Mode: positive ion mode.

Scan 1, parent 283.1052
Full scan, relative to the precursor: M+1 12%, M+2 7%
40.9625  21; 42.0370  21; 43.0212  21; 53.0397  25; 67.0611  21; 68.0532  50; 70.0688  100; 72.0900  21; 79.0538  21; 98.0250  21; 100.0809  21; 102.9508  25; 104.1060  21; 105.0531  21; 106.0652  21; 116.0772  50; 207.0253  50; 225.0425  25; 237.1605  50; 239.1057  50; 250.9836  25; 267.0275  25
The ion is C11H20KN2O4+. Another ion of the same compound would help confirm this. Some main peaks are unassigned, so the spectrum may be mixed. Elutes at 4.9 min.

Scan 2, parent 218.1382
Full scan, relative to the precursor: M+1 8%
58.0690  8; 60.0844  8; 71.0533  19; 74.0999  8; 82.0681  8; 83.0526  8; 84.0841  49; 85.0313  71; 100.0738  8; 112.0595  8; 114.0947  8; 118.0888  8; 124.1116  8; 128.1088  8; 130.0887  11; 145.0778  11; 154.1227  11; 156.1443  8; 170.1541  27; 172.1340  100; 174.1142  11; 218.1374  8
Best ion formula, uncertain: C10H20NO4+. Elutes at 4.8 min.

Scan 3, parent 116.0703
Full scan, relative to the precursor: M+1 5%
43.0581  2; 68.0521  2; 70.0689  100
The ion is C5H10NO2+. Some main peaks are unassigned, so the spectrum may be mixed. Elutes at 4.9 min.

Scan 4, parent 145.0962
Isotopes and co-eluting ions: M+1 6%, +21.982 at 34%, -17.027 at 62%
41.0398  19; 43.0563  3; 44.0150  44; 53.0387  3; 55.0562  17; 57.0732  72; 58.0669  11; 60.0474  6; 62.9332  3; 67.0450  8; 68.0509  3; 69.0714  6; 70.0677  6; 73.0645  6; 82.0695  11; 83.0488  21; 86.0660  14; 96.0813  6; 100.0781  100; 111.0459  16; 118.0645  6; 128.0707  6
Tentatively Adipamide, NC(=O)CCCCC(N)=O or a related isomer (C6H12N2O2, [M+H]+). Class: Fatty Acyls. Elutes at 4.9 min.
Peak assignments: 128.0707 = C6H10NO2+; 100.0781 = C5H10NO+; 83.0488 = C5H7O+; 73.0645 = C4H9O+; 69.0714 = C5H9+; 58.0669 = C3H8N+; 55.0562 = C4H7+; 44.0150 = CH2NO+; 41.0398 = C3H5+
Structure candidates for C6H12N2O2 [M+H]+, most likely first: Adipamide, NC(=O)CCCCC(N)=O 47%; 6-hydroxyiminohexanamide, NC(=O)CCCCC=NO 3%; other 50%

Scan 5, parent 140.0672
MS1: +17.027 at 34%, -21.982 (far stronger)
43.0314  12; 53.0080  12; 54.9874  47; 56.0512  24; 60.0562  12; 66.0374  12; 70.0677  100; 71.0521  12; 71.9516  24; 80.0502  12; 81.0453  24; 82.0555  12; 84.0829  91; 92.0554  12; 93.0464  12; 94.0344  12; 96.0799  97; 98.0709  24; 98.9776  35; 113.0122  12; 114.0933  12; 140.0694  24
Mass differences fit CO2 to 96.0799. Elutes at 4.8 min.

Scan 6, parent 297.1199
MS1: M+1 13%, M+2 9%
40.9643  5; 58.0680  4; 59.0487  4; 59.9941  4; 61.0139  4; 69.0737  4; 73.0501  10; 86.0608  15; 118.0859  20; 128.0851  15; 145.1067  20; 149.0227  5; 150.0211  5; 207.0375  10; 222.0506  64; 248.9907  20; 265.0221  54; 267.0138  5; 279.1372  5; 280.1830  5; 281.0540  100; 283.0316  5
Small ions: 118.0859 C5H12NO2+, 86.0608 C4H8NO+. Elutes at 4.9 min.

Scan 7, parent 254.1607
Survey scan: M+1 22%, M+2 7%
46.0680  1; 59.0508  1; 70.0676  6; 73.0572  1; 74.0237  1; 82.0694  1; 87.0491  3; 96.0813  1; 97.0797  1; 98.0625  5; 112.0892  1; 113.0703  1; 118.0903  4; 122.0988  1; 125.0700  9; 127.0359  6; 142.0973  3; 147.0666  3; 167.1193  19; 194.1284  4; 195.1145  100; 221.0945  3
Tentatively Verpacamide A, NC(N)=NCCCC1NC(=O)C2CCCN2C1=O or a related isomer (C11H19N5O2, [M+H]+). Class: Carboxylic acids and derivatives. Elutes at 4.8 min.
Peak assignments: 195.1145 = C10H15N2O2+; 167.1193 = C9H15N2O+
Structure candidates for C11H19N5O2 [M+H]+, most likely first: Verpacamide A, NC(N)=NCCCC1NC(=O)C2CCCN2C1=O 57%; other 43%

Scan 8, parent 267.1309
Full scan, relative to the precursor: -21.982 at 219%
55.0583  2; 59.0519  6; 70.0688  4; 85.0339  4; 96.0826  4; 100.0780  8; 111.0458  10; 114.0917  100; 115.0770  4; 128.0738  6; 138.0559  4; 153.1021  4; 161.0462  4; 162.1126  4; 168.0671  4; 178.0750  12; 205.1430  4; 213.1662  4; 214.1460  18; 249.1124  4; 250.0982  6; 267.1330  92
Ion C11H20N2NaO4+, likely [M+Na]+ of C11H20N2O4; structure open. Another ion of the same compound would help confirm this. Elutes at 4.8 min.
Peak assignments: 267.1330 = C11H20N2NaO4+ precursor; 214.1460 = C11H20NO3+; 168.0671 = C8H10NO3+; 162.1126 = C7H16NO3+; 138.0559 = C7H8NO2+; 115.0770 = C6H11O2+; 114.0917 = C6H12NO+; 111.0458 = C6H7O2+; 100.0780 = C5H10NO+; 96.0826 = C6H10N+

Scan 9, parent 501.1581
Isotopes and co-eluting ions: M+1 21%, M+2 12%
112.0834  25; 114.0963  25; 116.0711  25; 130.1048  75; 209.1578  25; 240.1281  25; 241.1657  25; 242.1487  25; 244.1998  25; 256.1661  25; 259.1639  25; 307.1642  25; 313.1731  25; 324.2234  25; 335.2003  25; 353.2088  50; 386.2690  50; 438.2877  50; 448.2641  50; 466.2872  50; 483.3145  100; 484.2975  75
Small ions: 116.0711 C5H10NO2+. Elutes at 4.9 min.

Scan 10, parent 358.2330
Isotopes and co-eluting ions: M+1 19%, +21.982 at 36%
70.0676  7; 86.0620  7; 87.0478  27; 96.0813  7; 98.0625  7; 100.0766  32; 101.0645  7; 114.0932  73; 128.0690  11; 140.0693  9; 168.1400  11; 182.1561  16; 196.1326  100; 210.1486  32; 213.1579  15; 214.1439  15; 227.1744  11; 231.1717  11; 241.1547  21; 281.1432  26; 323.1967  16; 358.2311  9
Ion C17H32N3O5+, likely [M+H]+ of C17H31N3O5; structure open. A better scan would help confirm this. Elutes at 4.8 min.
Peak assignments: 323.1967 = C17H27N2O4+; 241.1547 = C12H21N2O3+; 231.1717 = C11H23N2O3+; 214.1439 = C11H20NO3+; 196.1326 = C6H18N3O4+; 182.1561 = C11H20NO+; 168.1400 = C10H18NO+; 114.0932 = C6H12NO+; 100.0766 = C5H10NO+; 96.0813 = C6H10N+; 86.0620 = C4H8NO+

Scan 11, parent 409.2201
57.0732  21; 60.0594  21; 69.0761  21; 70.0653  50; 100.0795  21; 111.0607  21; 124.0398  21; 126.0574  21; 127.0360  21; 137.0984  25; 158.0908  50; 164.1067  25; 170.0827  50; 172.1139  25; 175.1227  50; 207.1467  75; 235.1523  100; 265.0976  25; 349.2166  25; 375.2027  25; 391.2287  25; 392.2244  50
Small ions: 172.1139 C12H14N+, 137.0984 C9H13O+, 126.0574 C6H8NO2+, 70.0653 C4H8N+. Possible markers: 70.0653 (proline immonium). Elutes at 4.9 min.

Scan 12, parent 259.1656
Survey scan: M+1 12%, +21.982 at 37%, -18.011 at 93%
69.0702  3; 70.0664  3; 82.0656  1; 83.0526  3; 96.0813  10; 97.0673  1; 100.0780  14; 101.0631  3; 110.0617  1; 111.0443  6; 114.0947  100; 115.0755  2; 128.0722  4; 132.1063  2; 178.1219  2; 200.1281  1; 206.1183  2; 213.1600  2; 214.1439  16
Ion C12H23N2O4+, likely [M+H]+ of C12H22N2O4; structure open. Some main peaks are unassigned, so the spectrum may be mixed. Elutes at 4.8 min.

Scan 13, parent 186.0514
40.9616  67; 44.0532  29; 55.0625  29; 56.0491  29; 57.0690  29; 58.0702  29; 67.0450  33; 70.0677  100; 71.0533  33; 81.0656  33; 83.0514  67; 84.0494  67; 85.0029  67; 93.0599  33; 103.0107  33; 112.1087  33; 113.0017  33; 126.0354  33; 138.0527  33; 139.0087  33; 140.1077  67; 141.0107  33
Best ion formula, uncertain: C6H13KNO3+. Another ion of the same compound would help confirm this. Some main peaks are unassigned, so the spectrum may be mixed. Elutes at 4.9 min.

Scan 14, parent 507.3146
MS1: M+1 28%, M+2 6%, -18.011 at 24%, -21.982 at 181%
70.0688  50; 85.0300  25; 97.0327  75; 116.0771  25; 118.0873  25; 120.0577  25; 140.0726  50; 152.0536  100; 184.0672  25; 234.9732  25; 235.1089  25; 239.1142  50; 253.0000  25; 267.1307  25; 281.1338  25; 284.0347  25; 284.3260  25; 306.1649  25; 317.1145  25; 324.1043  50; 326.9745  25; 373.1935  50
Small ions: 118.0873 C5H12NO2+, 85.0300 C4H5O2+. Elutes at 4.8 min.

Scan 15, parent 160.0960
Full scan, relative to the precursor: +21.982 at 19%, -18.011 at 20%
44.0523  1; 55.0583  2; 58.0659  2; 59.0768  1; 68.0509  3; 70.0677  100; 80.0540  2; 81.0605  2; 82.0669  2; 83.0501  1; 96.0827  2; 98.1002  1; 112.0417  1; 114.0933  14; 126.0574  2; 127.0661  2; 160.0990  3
Best ion formula, uncertain: C7H14NO3+. The call may need more than this one scan. Some main peaks are unassigned, so the spectrum may be mixed. Elutes at 4.9 min.

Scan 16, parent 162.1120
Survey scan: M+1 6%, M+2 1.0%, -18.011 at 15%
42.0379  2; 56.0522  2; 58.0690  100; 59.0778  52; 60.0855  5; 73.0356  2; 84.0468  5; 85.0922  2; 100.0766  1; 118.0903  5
Best ion formula, uncertain: C7H16NO3+. The call may need more than this one scan. Some main peaks are unassigned, so the spectrum may be mixed. Elutes at 4.8 min.

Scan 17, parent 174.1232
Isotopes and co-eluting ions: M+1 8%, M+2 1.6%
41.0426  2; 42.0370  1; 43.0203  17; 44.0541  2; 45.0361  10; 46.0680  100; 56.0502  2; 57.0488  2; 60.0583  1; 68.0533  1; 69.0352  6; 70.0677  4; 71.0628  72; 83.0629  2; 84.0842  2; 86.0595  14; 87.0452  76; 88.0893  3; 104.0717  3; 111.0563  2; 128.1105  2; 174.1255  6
Small ions: 87.0452 C4H7O2+, 86.0595 C4H8NO+. Elutes at 4.9 min.

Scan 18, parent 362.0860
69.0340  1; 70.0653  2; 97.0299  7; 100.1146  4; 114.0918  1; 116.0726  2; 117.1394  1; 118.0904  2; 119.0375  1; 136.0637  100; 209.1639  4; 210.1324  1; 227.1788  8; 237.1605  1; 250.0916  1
Ion C11H17N5O7P+, likely [M+H]+ of C11H16N5O7P; structure open. Elutes at 4.9 min.
Peak assignments: 97.0299 = C5H5O2+
Structure candidates for C11H16N5O7P [M+H]+, most likely first: COP(=O)(O)OCC1OC(n2cnc3c(N)ncnc32)C(O)C1O 30%; other 70%

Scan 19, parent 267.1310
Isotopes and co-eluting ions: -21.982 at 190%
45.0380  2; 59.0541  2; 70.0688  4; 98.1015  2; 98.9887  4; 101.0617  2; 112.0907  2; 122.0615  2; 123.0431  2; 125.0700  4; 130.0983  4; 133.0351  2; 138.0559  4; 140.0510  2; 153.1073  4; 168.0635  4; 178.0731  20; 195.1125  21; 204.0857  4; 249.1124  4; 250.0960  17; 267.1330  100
Ion C11H20N2NaO4+, likely [M+Na]+ of C11H20N2O4; structure open. Another ion of the same compound would help confirm this. Elutes at 4.8 min.
Peak assignments: 267.1330 = C11H20N2NaO4+ precursor; 168.0635 = C6H11NNaO3+; 140.0510 = C10H6N+; 138.0559 = C7H8NO2+; 125.0700 = C4H10N2NaO+; 123.0431 = C5H8NaO2+; 122.0615 = C7H8NO+; 101.0617 = C5H9O2+

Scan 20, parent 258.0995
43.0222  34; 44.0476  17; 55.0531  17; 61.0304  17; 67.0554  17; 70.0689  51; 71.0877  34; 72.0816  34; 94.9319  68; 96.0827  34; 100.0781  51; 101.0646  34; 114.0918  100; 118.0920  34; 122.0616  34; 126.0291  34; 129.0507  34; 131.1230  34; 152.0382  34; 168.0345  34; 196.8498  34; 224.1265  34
Small ions: 100.0781 C5H10NO+, 96.0827 C6H10N+, 72.0816 C4H10N+, 71.0877 C5H11+, 67.0554 C5H7+, 61.0304 C2H5O2+, 55.0531 C4H7+. Elutes at 4.9 min.

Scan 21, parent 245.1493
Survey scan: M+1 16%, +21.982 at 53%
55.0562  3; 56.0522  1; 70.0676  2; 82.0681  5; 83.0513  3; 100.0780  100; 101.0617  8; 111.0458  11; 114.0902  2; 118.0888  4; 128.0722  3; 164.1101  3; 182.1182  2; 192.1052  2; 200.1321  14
Ion C11H21N2O4+, likely [M+H]+ of C11H20N2O4; structure open. Elutes at 4.8 min.
Peak assignments: 111.0458 = C6H7O2+; 101.0617 = C5H9O2+; 100.0780 = C5H10NO+

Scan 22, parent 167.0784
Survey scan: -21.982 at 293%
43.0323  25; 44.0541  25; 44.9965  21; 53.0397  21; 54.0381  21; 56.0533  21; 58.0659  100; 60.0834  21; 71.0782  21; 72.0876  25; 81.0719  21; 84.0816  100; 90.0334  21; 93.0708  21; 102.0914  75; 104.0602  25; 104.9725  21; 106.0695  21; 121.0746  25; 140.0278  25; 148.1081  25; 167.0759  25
[M+Na]+ of C6H12N2O2, probably Adipamide, NC(=O)CCCCC(N)=O. Class: Fatty Acyls. Another ion of the same compound would help confirm this. Elutes at 4.9 min.
Peak assignments: 121.0746 = C5H10N2Na+; 102.0914 = C5H12NO+ (piece *CCCCC(N)=O); 84.0816 = C5H10N+; 81.0719 = C6H9+; 58.0659 = C3H8N+; 53.0397 = C4H5+; 44.9965 = CHO2+

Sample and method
Species: Haliotis discus hannai
Mass spectrometer: ABI Sciex 5600 TripleTOF
This injection: treatment: 31 °C acute heat for 3 hours; acclimation: 30 °C for 62 days; material: hepatopancreas; method: positive ion mode, HILIC; chromatography: HILIC; Acquity UPLC BEH Amide (100 x 2.1mm, 1.7µm); heat exposure: group H exposure to 31°C for 3hours
Title: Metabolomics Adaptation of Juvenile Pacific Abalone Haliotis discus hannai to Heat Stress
